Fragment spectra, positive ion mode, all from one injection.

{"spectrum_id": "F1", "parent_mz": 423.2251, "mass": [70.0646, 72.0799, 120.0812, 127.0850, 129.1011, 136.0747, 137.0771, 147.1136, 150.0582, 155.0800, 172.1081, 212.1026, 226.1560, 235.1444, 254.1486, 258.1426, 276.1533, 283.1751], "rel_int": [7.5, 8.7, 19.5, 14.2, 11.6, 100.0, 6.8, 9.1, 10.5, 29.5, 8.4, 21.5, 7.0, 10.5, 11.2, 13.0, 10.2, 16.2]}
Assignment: Likely formula C20H30N4O6 ([M+H]+, ion C20H31N4O6+). A better scan would help confirm this. Confidence 0.92. Retention time: 154 s.
Candidates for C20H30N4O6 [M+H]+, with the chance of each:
  CCC(C)C(NC(=O)C(N)Cc1ccccc1)C(=O)NC(CO)C(=O)NCC(=O)O (in silico): 16%
  other: 84%
Fragment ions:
  m/z 283.1751 C13H23N4O3+
  m/z 276.1533 C11H22N3O5+
  m/z 254.1486 C12H20N3O3+
  m/z 235.1444 C13H19N2O2+
  m/z 212.1026 C9H14N3O3+
  m/z 172.1081 C7H14N3O2+
  m/z 136.0747 C8H10NO+
  m/z 129.1011 C6H13N2O+
  m/z 120.0812 C8H10N+
  m/z 72.0799 C4H10N+
  m/z 70.0646 C4H8N+

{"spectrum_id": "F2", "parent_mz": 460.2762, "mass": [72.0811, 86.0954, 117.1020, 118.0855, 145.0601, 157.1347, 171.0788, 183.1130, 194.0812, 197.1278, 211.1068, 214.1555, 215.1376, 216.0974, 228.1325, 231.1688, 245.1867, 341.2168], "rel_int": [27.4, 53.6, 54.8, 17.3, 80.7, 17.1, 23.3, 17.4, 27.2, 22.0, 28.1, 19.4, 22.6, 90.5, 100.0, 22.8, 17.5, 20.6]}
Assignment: Likely formula C20H37N5O7 ([M+H]+, ion C20H38N5O7+). A better scan would help confirm this. Confidence 0.88. Retention time: 189 s.
Fragment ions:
  m/z 341.2168 C16H29N4O4+
  m/z 245.1867 C15H23N3+•
  m/z 231.1688 C11H23N2O3+
  m/z 228.1325 C10H18N3O3+
  m/z 216.0974 C8H14N3O4+
  m/z 215.1376 C10H19N2O3+
  m/z 211.1068 C10H15N2O3+
  m/z 197.1278 C10H17N2O2+
  m/z 194.0812 C10H12NO3+
  m/z 183.1130 C9H15N2O2+
  m/z 171.0788 C10H9N3+•
  m/z 145.0601 C5H9N2O3+
  m/z 118.0855 C5H12NO2+
  m/z 117.1020 C5H13N2O+
  m/z 86.0954 C5H12N+
  m/z 72.0811 C4H10N+

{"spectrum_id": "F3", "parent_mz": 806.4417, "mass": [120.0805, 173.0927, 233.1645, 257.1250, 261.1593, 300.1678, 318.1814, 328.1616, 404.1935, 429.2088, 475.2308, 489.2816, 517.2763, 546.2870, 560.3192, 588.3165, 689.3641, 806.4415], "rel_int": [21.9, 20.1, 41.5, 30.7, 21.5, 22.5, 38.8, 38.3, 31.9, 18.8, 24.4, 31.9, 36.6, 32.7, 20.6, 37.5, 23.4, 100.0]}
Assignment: Likely formula C37H59N9O11 ([M+H]+, ion C37H60N9O11+). Confidence 0.71. Retention time: 201 s.
Fragment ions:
  m/z 806.4415 C37H60N9O11+ precursor
  m/z 318.1814 C17H24N3O3+
  m/z 300.1678 C13H18N9+
  m/z 261.1593 C15H21N2O2+
  m/z 233.1645 C14H21N2O+
  m/z 120.0805 C8H10N+

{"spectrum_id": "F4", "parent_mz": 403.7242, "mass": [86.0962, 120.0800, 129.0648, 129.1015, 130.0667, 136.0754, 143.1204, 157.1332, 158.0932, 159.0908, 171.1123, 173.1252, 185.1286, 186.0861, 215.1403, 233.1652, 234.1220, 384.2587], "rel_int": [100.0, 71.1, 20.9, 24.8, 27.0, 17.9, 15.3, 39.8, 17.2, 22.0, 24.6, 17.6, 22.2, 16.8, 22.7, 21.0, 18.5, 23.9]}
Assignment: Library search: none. No confident formula. Small ions: 159.0908 C10H11N2+, 157.1332 C8H17N2O+, 136.0754 C8H10NO+, 129.0648 C5H9N2O2+, 120.0800 C8H10N+, 86.0962 C5H12N+. Retention time: 202 s.

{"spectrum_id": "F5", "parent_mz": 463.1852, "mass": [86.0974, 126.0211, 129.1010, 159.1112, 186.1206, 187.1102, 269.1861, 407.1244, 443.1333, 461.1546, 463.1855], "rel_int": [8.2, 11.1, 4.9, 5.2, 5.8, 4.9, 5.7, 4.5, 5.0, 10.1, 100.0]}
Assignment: Composition C24H28N2NaO6+; not identified further. This ion alone may not settle the call. Retention time: 249 s.

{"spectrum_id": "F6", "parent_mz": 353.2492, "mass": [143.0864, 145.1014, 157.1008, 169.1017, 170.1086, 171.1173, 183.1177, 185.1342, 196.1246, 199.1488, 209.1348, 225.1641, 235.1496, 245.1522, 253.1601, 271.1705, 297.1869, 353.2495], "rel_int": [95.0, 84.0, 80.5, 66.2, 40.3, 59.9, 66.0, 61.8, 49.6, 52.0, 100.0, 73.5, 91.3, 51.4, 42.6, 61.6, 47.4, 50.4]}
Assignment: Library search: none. No confident formula. Losses from the precursor: C4H8 to 297.1869. Small ions: 145.1014 C11H13+. Retention time: 299 s.

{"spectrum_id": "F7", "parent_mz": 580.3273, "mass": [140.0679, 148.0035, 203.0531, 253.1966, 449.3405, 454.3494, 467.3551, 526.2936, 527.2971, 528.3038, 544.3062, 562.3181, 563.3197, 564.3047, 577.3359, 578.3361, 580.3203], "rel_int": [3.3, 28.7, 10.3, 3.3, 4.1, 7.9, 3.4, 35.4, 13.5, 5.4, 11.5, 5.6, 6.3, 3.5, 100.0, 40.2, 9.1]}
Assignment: Composition C29H51NNaO7S+; not identified further. A better scan would help confirm this. Much of the strong signal is not assigned to this ion. Retention time: 313 s.

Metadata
Organism or sample type: Acinonyx jubatus
Instrument: maXis
Material: feces
Time: day 12 of diet change
Health: healthy
Title: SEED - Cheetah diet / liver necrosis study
